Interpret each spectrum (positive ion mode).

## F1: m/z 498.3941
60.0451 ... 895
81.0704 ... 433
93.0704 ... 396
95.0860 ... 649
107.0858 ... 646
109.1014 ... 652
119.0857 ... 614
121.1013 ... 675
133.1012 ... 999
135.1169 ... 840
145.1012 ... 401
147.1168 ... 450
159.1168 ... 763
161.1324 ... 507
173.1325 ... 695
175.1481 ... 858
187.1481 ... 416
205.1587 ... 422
Ion formula probably C32H52NO3+. (p = 0.84). Retention time: 576 s.
Peaks: 60.0451 C2H6NO+; 81.0704 C6H9+; 93.0704 C7H9+; 95.0860 C7H11+; 107.0858 C8H11+; 109.1014 C8H13+; 119.0857 C9H11+; 175.1481 C13H19+; 187.1481 C14H19+; 205.1587 C14H21O+

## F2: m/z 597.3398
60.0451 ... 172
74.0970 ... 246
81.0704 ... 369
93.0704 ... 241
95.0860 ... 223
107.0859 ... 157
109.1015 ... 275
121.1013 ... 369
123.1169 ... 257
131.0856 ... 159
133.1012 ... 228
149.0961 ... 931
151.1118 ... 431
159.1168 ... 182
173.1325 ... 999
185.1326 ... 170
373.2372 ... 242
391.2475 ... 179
Fragments with one fitting formula: 151.1118 C10H15O+, 149.0961 C10H13O+, 109.1015 C8H13+, 107.0859 C8H11+, 95.0860 C7H11+, 93.0704 C7H9+, 81.0704 C6H9+. Retention time: 578 s.

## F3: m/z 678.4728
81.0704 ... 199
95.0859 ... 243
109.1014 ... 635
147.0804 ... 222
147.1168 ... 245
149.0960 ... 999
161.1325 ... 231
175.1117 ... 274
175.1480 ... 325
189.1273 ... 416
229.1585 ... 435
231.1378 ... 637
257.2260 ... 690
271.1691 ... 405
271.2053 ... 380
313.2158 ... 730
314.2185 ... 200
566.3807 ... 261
Ion formula probably C42H64NO6+. (p = 0.65). Retention time: 574 s.
Peaks: 81.0704 C6H9+; 95.0859 C7H11+; 109.1014 C8H13+; 147.0804 C10H11O+; 149.0960 C10H13O+; 175.1117 C12H15O+; 175.1480 C13H19+; 189.1273 C13H17O+; 229.1585 C16H21O+; 231.1378 C15H19O2+; 257.2260 C19H29+; 271.1691 C18H23O2+; 271.2053 C19H27O+; 313.2158 C21H29O2+

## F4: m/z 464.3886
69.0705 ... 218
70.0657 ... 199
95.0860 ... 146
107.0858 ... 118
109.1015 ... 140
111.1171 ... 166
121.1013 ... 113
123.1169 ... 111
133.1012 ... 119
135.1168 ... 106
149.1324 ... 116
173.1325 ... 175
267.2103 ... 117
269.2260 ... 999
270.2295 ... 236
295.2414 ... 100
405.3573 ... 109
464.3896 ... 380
Ion formula probably C32H50NO+. This ion alone may not settle the call. (p = 0.86). Retention time: 581 s.
Peaks: 69.0705 C5H9+; 70.0657 C4H8N+; 95.0860 C7H11+; 107.0858 C8H11+; 109.1015 C8H13+; 111.1171 C8H15+; 267.2103 C20H27+; 269.2260 C20H29+; 295.2414 C22H31+; 464.3896 precursor

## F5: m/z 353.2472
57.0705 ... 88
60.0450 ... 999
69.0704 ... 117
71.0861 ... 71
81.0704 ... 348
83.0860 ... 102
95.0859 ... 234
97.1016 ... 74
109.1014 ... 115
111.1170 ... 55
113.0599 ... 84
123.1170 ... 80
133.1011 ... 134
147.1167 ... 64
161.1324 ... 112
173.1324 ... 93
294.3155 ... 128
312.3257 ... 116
Composition C24H33O2+; not identified further. This ion alone may not settle the call. Much of the strong signal is not assigned to this ion. Retention time: 574 s.

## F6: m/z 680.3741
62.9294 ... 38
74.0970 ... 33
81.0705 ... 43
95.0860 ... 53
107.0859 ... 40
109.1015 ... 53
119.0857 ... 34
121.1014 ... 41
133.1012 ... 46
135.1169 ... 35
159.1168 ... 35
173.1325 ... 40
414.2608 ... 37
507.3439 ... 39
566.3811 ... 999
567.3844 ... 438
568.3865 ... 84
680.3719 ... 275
Fragments with one fitting formula: 109.1015 C8H13+, 95.0860 C7H11+. Retention time: 578 s.

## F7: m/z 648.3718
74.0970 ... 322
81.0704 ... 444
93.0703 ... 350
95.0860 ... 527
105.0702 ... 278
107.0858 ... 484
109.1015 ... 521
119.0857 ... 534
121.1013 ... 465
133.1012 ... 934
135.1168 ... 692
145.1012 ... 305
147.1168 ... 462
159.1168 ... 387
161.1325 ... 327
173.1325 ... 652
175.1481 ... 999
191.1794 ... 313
Fragments with one fitting formula: 119.0857 C9H11+, 109.1015 C8H13+, 107.0858 C8H11+, 105.0702 C8H9+, 95.0860 C7H11+, 93.0703 C7H9+, 81.0704 C6H9+. Tentative formulas, best first: C33H55NNaO10+, score 0.25. Retention time: 580 s.

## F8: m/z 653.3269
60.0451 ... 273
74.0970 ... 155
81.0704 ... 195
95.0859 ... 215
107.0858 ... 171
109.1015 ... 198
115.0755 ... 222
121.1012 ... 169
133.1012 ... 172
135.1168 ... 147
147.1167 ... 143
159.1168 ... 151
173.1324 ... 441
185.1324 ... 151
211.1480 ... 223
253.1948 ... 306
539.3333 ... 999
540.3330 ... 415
Fragments with one fitting formula: 115.0755 C6H11O2+, 109.1015 C8H13+, 107.0858 C8H11+, 95.0859 C7H11+. Retention time: 575 s.

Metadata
Source given for the study: environmental samples
Instrument: Q Exactive HF
Preparation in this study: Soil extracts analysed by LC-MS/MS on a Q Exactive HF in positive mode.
This injection: method: positive mode LC-MS/MS, Q Exactive HF; setting: forest; material: forest soil
Dataset: Tuebingen Forest Soil Meta-Metabolome
Keywords: Soil, Meta-Metabolome
Repository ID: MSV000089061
